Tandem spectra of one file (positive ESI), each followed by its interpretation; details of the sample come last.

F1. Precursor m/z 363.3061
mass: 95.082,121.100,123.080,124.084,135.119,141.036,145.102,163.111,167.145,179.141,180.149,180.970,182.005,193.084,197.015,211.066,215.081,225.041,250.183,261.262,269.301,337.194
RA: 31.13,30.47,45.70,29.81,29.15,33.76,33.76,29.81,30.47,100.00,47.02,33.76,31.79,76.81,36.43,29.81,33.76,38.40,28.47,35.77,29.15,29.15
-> Best ion formula, uncertain: C27H39+. The call may need more than this one scan. Some main peaks are unassigned, so the spectrum may be mixed. Elutes at 8.0 min.

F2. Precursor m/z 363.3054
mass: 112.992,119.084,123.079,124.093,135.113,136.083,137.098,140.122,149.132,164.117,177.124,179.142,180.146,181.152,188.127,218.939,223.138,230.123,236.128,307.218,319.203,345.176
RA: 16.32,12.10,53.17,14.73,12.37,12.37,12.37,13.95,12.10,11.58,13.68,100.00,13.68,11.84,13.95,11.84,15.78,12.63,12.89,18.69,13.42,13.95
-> Best ion formula, uncertain: C27H39+. The call may need more than this one scan. Some main peaks are unassigned, so the spectrum may be mixed. Elutes at 8.1 min.

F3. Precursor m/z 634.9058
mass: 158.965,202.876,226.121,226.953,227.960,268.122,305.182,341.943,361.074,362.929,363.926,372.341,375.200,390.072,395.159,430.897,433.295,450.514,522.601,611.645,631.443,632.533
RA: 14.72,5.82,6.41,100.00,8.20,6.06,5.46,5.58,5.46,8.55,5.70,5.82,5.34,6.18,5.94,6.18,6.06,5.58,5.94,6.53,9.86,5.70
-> Likely inorganic or metal-containing ion. A better scan would help confirm this. (p = 0.76). Elutes at 12.0 min.

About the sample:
The study covers: Acropora, Porites
Acquired on: maXis
Material: coral or algae tissue disc
Method: maXis qTOF positive mode
Transect sample: A
Extract: 70% methanol
Setting: Malden island
Study: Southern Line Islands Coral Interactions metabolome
